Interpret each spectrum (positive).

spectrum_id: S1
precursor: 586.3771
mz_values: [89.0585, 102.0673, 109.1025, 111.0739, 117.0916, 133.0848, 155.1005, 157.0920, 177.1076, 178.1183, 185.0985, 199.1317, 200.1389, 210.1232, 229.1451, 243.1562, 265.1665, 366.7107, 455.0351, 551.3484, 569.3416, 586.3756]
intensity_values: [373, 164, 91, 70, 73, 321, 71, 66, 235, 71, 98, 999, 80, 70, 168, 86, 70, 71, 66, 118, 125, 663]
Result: Likely formula C27H52O12 ([M+NH4]+, ion C27H56NO12+). A better scan would help confirm this. Estimated probability 0.71. tR 248 s.
Assigned peaks: m/z 586.3756 precursor | m/z 229.1451 C15H19NO+• | m/z 199.1317 C11H19O3+ | m/z 117.0916 C6H13O2+ | m/z 89.0585 C4H9O2+

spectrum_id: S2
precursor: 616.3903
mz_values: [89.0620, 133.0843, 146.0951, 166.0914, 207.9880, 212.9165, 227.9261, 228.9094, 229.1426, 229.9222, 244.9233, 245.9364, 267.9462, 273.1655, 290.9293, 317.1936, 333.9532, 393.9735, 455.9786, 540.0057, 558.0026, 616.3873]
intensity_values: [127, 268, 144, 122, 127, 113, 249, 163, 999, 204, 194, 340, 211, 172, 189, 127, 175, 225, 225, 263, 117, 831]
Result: Ion formula probably C28H58NO13+. A better scan would help confirm this. Much of the strong signal is not assigned to this ion. tR 248 s.

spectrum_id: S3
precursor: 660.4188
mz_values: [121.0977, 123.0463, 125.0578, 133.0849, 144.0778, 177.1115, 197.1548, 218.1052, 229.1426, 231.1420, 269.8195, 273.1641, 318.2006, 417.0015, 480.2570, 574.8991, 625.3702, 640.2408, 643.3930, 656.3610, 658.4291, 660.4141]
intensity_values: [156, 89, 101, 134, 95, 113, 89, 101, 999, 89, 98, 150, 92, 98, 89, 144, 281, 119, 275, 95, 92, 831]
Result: Ion formula probably C30H62NO14+. A better scan would help confirm this. Estimated probability 0.74. tR 250 s.
Assigned peaks: m/z 660.4141 precursor | m/z 273.1641 C21H21+ | m/z 229.1426 C12H21O4+ | m/z 177.1115 C8H17O4+

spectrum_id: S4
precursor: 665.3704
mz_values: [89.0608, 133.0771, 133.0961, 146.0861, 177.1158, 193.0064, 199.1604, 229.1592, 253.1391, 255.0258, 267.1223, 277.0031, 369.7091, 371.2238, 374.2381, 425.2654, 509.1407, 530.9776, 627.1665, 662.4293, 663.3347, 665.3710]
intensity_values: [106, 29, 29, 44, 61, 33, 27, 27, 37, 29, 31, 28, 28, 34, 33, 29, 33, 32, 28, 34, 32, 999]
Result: Ion formula probably C32H57O14+. A better scan would help confirm this. tR 250 s.

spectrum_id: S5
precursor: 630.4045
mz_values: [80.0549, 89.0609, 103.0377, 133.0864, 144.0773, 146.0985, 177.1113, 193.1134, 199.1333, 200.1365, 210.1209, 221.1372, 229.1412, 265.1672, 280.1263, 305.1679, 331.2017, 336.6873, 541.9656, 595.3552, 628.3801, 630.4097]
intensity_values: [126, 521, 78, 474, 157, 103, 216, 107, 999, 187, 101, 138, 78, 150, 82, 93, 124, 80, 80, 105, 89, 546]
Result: Unknown. tR 250 s.

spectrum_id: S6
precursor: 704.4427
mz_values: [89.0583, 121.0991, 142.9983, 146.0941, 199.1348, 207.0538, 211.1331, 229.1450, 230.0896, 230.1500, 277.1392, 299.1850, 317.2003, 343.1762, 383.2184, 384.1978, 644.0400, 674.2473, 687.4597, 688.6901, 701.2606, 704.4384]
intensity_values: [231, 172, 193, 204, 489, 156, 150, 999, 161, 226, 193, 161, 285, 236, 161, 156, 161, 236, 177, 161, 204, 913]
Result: The ion is C32H66NO15+. A better scan would help confirm this. tR 251 s.

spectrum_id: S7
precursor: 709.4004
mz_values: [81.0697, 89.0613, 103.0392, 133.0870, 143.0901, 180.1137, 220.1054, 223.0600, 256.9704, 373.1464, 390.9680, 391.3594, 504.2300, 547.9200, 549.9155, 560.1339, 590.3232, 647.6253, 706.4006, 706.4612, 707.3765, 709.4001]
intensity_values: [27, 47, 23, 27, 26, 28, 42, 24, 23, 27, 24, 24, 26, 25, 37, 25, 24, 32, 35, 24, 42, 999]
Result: Ion formula probably C32H62NaO15+. This ion alone may not settle the call. tR 252 s.

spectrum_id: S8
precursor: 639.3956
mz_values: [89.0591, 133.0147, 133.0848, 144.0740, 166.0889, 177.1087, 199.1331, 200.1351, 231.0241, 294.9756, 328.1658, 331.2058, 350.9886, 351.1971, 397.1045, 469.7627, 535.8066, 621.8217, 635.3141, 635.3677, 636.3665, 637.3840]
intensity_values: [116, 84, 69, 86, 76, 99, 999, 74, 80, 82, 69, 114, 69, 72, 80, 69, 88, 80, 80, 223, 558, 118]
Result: Ion formula probably C31H59O13+. A better scan would help confirm this. Estimated probability 0.84. tR 252 s.
Assigned peaks: m/z 331.2058 C24H27O+ | m/z 199.1331 C11H19O3+ | m/z 89.0591 C4H9O2+

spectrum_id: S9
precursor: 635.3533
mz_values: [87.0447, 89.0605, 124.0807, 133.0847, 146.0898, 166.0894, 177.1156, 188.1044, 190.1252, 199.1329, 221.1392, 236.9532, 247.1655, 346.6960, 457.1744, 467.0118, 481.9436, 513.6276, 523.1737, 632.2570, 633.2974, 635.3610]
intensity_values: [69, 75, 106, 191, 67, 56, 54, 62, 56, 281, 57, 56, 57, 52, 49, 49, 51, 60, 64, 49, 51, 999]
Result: Fragments with one fitting formula: 89.0605 C4H9O2+, 87.0447 C4H7O2+. tR 252 s.

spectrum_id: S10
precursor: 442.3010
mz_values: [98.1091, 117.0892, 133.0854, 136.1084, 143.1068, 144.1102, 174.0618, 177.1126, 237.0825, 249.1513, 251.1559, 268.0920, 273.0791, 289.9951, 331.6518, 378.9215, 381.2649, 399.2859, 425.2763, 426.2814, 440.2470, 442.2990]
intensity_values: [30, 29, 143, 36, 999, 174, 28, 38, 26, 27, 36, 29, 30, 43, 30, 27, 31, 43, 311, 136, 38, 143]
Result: Formula candidates: C20H44NO9+ 0.67. The first would be C20H40O9 as [M+NH4]+. If C20H44NO9+: assigned ions: 425.2763 C20H41O9+, 143.1068 C8H15O2+. tR 253 s.

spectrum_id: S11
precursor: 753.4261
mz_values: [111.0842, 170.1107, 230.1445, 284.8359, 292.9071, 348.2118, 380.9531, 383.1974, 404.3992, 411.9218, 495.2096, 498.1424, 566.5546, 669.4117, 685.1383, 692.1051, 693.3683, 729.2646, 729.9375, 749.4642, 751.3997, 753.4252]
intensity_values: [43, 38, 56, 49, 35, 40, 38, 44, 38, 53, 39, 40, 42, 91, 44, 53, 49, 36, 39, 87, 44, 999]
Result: Ion formula probably C34H66NaO16+. This ion alone may not settle the call. tR 253 s.

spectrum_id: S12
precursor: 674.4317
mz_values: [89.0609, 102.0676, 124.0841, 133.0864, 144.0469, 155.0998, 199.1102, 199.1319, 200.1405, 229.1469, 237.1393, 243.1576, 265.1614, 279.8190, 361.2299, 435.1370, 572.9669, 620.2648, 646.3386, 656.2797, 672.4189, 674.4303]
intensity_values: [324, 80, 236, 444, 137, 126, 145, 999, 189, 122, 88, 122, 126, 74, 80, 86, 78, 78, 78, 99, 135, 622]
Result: Ion formula probably C31H64NO14+. Estimated probability 0.63. tR 253 s.
Ranked candidates: 0.38 CC(C)(C)OC(=O)CCOCCOCCOCCOCCOCCOCCOCCOCCOCCOCCOCCOCCN as [M+H]+ | 0.03 CCC(C)COCCOCCOCCOCCOCCOCCOCCOCCOCCOCCOC(=O)CCCCC(=O)O as [M+NH4]+ | 0.59 other
Assigned peaks: m/z 674.4303 precursor | m/z 243.1576 C13H23O4+ | m/z 229.1469 C15H19NO+• | m/z 199.1319 C11H19O3+ | m/z 199.1102 C14H15O+

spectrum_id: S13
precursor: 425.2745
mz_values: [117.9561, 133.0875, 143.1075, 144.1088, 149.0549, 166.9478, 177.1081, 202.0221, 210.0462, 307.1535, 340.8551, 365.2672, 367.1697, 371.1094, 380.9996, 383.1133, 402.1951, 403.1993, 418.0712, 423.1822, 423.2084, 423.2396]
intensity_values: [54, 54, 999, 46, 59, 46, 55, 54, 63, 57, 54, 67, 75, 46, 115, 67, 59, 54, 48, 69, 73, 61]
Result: Ion formula probably C20H41O9+. A better scan would help confirm this. tR 254 s.

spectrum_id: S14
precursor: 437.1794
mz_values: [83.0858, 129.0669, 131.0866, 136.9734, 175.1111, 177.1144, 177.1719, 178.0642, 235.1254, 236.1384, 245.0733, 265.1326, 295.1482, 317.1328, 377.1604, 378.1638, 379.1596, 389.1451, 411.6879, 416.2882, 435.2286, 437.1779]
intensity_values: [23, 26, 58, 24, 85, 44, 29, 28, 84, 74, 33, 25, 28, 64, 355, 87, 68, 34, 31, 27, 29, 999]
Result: Ion formula probably C20H30NaO9+. A better scan would help confirm this. Estimated probability 0.87. tR 254 s.
Assigned peaks: m/z 437.1779 precursor | m/z 377.1604 C20H25O7+ (H5NaO2 lost) | m/z 175.1111 C12H15O+ | m/z 83.0858 C6H11+

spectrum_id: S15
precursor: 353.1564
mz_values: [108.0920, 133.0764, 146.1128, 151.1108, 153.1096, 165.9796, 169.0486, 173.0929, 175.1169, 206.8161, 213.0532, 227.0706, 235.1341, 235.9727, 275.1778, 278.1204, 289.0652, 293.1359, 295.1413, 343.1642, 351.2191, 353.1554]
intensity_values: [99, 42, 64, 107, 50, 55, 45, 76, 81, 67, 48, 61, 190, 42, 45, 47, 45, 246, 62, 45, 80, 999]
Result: Ion formula probably C16H26NaO7+. tR 254 s.

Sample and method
Organism: Homo sapiens
Acquired on: maXis
Study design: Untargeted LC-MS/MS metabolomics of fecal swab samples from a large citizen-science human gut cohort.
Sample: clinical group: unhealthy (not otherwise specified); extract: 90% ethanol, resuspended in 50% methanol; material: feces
Study: AmericanGut3K dataset
Keywords: Fecal
